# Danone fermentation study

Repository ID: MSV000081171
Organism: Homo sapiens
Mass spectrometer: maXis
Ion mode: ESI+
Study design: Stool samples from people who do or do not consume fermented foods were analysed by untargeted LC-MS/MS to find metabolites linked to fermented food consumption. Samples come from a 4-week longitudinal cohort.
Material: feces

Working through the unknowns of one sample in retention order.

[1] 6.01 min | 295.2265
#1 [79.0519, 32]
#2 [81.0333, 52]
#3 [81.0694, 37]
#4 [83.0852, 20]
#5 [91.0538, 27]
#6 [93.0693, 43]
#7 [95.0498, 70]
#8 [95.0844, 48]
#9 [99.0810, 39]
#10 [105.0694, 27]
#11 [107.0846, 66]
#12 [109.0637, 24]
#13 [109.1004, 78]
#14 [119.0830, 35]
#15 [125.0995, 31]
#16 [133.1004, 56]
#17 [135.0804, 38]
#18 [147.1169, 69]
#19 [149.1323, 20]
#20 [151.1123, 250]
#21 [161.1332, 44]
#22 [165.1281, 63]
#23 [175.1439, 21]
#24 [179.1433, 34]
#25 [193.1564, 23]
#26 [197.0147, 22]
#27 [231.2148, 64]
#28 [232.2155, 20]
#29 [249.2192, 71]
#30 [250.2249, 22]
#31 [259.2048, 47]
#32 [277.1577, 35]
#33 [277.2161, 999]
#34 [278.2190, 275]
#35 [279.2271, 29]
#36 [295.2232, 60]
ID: Likely the lipid FA 18:3;O (C18H30O3, [M+H]+). (p = 0.73).
Peak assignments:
- 81.0333 C5H5O+
- 93.0693 C7H9+
- 95.0498 C6H7O+
- 95.0844 C7H11+
- 107.0846 C8H11+
- 109.1004 C8H13+
- 133.1004 C10H13+
- 147.1169 C11H15+
- 151.1123 C10H15O+
- 161.1332 C12H17+
- 165.1281 C11H17O+
- 259.2048 C18H27O+ (loss of 2 H2O)
- 277.2161 C18H29O2+ (loss of H2O)
- 295.2232 precursor

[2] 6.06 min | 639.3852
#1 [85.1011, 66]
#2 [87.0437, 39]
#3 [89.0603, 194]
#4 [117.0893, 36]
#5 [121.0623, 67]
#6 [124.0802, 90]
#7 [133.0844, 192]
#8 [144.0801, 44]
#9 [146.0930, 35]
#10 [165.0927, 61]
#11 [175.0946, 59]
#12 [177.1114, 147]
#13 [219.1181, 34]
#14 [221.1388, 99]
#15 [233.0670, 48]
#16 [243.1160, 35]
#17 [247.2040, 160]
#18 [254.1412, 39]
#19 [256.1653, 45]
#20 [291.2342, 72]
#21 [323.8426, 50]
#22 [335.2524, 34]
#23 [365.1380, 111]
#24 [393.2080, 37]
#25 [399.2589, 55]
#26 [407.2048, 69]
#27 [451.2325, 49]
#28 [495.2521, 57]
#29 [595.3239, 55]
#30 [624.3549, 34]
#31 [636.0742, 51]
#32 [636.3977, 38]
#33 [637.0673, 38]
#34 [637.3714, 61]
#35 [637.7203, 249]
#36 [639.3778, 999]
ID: Small ions: 144.0801 C10H10N+, 89.0603 C4H9O2+, 87.0437 C4H7O2+, 85.1011 C6H13+. Possible markers: 89.0603 (polyethylene glycol unit). No formula scored well. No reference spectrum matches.

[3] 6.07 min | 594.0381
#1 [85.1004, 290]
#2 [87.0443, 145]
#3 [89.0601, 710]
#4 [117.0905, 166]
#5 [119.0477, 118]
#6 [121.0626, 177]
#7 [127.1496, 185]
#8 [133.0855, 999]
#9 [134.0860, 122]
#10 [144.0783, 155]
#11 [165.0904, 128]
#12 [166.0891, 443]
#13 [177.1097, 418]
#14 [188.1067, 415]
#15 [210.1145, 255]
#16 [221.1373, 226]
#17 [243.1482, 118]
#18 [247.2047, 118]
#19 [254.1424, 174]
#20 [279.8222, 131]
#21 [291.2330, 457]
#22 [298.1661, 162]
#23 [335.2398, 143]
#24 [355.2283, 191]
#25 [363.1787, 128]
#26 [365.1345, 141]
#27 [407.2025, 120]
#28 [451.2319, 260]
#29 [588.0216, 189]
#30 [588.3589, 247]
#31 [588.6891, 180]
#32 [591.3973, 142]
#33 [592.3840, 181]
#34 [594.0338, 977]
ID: Small ions: 89.0601 C4H9O2+, 87.0443 C4H7O2+, 85.1004 C6H13+. Possible markers: 89.0601 (polyethylene glycol unit). No formula scored well. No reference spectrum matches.

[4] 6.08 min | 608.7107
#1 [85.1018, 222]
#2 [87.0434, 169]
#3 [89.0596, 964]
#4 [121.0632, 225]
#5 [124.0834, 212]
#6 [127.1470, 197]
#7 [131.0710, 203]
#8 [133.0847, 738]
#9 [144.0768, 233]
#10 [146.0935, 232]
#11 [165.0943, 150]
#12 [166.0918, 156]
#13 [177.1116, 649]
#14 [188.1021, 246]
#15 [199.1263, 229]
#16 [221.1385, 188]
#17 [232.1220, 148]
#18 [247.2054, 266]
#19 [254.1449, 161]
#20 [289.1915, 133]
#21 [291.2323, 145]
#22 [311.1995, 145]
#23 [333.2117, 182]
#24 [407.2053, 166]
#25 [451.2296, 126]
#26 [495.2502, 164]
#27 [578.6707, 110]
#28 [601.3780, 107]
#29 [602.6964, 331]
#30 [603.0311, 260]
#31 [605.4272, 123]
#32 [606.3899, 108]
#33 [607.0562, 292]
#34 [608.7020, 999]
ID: Small ions: 131.0710 C6H11O3+, 127.1470 C9H19+, 89.0596 C4H9O2+, 87.0434 C4H7O2+, 85.1018 C6H13+. Possible markers: 89.0596 (polyethylene glycol unit). No formula scored well. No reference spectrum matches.

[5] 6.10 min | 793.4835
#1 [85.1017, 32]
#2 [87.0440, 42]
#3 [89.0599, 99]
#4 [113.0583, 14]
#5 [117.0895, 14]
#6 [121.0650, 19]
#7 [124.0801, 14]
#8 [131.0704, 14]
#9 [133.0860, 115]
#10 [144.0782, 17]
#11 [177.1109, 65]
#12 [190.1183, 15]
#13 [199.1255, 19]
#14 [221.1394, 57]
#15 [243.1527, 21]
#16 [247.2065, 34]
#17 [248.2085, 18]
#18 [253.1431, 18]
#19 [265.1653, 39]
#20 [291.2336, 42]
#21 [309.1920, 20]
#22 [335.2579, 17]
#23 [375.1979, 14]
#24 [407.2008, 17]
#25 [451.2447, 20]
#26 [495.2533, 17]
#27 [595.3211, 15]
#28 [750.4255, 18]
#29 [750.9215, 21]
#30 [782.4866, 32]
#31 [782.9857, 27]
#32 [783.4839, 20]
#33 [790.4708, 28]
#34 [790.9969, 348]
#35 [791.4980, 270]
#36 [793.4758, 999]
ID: Small ions: 133.0860 C6H13O3+, 121.0650 C8H9O+, 89.0599 C4H9O2+, 87.0440 C4H7O2+, 85.1017 C6H13+. Possible markers: 133.0860 (polyethylene glycol unit), 89.0599 (polyethylene glycol unit). No formula scored well. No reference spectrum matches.

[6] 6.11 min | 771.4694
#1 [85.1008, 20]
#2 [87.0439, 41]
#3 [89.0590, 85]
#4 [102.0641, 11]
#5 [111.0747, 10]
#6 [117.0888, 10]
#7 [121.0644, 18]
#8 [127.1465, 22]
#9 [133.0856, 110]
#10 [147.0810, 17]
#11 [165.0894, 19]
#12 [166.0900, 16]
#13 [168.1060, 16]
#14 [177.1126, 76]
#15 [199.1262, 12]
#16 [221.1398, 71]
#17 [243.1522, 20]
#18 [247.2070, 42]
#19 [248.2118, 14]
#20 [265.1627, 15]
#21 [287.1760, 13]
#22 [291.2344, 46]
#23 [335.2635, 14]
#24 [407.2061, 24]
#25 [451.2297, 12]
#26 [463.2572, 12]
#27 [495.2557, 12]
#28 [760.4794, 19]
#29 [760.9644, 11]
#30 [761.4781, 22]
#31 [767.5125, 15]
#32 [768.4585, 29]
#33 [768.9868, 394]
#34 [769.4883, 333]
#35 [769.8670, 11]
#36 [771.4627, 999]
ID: Small ions: 89.0590 C4H9O2+, 87.0439 C4H7O2+, 85.1008 C6H13+. Possible markers: 89.0590 (polyethylene glycol unit). No formula scored well. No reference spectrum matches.

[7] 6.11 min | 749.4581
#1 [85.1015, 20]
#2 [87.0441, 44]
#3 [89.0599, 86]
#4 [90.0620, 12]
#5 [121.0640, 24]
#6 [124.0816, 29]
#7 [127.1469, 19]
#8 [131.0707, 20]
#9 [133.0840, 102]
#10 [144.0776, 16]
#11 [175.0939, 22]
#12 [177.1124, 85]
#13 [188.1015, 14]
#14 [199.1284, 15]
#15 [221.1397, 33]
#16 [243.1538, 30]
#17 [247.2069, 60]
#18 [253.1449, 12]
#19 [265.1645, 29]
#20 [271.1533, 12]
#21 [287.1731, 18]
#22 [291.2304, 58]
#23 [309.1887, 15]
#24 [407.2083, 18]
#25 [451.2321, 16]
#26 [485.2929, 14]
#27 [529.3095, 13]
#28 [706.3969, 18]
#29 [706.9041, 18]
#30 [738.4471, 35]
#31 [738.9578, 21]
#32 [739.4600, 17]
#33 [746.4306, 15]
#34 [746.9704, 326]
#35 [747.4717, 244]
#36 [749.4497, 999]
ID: Small ions: 131.0707 C6H11O3+, 89.0599 C4H9O2+, 87.0441 C4H7O2+, 85.1015 C6H13+. Possible markers: 89.0599 (polyethylene glycol unit). No formula scored well. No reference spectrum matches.

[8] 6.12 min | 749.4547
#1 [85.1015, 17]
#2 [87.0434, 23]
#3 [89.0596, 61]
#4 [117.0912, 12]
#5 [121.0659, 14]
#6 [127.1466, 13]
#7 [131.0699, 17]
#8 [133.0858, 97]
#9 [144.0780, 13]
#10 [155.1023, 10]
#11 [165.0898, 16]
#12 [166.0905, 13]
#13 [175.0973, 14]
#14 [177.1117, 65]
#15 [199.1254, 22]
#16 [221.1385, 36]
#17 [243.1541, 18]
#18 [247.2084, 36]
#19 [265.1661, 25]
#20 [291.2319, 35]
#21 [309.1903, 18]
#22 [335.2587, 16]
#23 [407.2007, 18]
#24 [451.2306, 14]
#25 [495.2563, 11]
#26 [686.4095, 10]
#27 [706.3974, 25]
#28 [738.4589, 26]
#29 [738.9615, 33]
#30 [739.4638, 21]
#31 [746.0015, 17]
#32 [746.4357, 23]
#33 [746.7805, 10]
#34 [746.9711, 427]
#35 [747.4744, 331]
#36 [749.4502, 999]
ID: Small ions: 89.0596 C4H9O2+, 87.0434 C4H7O2+. No formula scored well. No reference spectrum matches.

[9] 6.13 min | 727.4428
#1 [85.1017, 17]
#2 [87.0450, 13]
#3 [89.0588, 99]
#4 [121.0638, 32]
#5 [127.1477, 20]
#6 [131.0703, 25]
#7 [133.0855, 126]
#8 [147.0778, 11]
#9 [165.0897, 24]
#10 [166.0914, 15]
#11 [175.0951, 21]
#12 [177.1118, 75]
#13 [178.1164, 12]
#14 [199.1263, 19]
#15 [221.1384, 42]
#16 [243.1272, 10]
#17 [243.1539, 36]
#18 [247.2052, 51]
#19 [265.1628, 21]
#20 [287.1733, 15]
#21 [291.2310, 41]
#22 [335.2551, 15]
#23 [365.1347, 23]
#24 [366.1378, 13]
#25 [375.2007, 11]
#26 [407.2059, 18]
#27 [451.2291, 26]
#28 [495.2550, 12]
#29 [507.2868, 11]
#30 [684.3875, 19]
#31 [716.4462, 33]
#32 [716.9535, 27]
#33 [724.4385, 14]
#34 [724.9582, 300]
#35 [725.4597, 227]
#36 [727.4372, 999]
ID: Small ions: 131.0703 C6H11O3+, 127.1477 C9H19+, 89.0588 C4H9O2+, 85.1017 C6H13+. Possible markers: 89.0588 (polyethylene glycol unit). No formula scored well. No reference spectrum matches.

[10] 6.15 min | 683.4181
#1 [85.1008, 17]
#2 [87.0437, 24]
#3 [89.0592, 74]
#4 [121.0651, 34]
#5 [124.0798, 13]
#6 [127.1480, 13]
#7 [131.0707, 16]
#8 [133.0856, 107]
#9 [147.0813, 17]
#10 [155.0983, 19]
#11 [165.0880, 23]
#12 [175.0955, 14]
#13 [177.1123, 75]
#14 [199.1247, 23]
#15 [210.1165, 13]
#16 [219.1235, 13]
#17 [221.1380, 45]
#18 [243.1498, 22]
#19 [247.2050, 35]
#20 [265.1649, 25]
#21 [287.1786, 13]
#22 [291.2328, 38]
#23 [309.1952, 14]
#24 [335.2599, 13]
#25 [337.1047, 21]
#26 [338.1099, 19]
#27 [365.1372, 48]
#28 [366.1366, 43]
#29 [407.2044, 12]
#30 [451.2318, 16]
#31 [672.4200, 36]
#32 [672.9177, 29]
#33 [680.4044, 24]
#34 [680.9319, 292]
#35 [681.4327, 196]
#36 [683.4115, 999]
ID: Small ions: 131.0707 C6H11O3+, 121.0651 C8H9O+, 89.0592 C4H9O2+, 87.0437 C4H7O2+, 85.1008 C6H13+. Possible markers: 89.0592 (polyethylene glycol unit). No formula scored well. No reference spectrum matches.

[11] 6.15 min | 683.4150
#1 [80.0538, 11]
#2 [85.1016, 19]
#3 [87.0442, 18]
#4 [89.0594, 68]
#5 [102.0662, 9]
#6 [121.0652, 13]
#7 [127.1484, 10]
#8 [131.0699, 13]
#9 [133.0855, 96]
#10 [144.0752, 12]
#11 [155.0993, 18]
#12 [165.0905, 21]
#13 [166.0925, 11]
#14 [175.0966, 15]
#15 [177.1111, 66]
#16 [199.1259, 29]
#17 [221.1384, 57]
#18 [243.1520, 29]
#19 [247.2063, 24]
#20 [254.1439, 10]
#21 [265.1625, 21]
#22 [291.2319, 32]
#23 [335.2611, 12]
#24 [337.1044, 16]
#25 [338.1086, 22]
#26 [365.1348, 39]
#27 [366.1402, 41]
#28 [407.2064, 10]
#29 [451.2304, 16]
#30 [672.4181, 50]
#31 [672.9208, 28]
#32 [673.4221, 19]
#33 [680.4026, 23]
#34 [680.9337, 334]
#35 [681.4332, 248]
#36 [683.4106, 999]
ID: Small ions: 89.0594 C4H9O2+, 87.0442 C4H7O2+, 85.1016 C6H13+. Possible markers: 89.0594 (polyethylene glycol unit). No formula scored well. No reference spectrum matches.

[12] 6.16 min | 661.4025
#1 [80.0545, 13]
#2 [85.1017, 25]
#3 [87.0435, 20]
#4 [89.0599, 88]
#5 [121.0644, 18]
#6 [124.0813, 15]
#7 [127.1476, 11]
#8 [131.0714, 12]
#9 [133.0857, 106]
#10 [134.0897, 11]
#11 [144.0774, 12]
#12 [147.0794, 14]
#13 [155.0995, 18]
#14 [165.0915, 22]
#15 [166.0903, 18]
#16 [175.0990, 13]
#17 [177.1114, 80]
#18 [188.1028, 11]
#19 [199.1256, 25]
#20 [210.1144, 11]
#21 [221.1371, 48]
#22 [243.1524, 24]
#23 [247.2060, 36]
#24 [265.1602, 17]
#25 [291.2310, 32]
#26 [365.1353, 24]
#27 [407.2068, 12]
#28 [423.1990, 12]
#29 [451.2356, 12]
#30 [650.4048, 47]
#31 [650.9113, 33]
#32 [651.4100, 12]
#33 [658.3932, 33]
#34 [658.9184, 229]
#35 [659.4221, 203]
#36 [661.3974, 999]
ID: Ion formula probably C30H61O15+.

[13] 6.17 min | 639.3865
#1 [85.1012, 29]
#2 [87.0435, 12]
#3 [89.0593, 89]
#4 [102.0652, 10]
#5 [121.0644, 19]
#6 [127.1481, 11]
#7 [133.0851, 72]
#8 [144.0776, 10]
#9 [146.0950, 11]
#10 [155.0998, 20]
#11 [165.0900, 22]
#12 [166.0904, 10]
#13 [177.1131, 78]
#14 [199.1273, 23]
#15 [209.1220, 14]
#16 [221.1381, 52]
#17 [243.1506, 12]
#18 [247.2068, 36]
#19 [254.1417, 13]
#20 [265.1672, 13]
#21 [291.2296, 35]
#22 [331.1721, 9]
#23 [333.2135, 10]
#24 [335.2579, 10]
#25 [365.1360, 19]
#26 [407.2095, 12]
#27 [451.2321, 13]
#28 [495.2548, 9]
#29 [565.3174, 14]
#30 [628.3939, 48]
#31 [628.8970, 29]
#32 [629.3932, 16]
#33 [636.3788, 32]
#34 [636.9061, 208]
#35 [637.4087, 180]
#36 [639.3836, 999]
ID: Small ions: 127.1481 C9H19+, 89.0593 C4H9O2+, 87.0435 C4H7O2+, 85.1012 C6H13+. Possible markers: 89.0593 (polyethylene glycol unit). No formula scored well. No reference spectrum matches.

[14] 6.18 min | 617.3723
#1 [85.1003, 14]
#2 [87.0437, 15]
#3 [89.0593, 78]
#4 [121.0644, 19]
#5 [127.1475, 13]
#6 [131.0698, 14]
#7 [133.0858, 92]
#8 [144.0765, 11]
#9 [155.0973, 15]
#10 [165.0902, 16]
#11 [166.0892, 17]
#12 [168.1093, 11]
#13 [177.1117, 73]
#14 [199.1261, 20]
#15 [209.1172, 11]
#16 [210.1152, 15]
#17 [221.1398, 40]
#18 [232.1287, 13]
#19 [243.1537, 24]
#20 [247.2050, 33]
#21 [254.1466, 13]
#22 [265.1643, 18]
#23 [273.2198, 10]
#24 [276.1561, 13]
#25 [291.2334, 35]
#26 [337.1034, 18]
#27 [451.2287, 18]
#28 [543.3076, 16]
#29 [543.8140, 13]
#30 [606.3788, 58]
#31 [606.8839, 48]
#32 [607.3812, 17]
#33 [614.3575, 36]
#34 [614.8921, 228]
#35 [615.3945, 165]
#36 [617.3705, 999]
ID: Small ions: 127.1475 C9H19+, 89.0593 C4H9O2+, 87.0437 C4H7O2+, 85.1003 C6H13+. Possible markers: 89.0593 (polyethylene glycol unit). No formula scored well. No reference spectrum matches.

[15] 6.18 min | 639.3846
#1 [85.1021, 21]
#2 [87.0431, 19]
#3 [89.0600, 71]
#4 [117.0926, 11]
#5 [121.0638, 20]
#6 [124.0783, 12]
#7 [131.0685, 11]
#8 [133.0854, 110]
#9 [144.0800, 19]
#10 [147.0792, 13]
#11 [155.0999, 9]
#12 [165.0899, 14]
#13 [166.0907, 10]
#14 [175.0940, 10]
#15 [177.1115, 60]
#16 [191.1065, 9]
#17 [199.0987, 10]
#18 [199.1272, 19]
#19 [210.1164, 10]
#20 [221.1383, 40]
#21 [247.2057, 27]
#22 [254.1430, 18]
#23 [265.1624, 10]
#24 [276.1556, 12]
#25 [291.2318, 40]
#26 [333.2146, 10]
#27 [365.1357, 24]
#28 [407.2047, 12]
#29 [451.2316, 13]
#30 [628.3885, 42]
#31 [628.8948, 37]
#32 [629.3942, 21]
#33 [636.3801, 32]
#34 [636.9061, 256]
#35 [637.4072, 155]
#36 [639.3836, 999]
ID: Small ions: 144.0800 C10H10N+, 89.0600 C4H9O2+, 87.0431 C4H7O2+. Possible markers: 89.0600 (polyethylene glycol unit). No formula scored well. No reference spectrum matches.

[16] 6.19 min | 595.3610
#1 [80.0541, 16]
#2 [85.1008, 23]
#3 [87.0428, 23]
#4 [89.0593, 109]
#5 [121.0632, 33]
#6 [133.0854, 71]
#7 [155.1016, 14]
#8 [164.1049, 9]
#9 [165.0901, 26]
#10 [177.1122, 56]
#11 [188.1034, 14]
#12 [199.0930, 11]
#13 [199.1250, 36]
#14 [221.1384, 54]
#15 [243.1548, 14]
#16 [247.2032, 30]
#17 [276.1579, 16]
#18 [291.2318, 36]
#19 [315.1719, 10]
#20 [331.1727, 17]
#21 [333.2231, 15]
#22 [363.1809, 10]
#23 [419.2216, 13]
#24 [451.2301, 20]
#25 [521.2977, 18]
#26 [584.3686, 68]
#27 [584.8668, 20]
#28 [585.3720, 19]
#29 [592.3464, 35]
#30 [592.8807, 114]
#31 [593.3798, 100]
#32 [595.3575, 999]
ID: Small ions: 89.0593 C4H9O2+, 85.1008 C6H13+. Possible markers: 89.0593 (polyethylene glycol unit). No formula scored well. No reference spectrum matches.
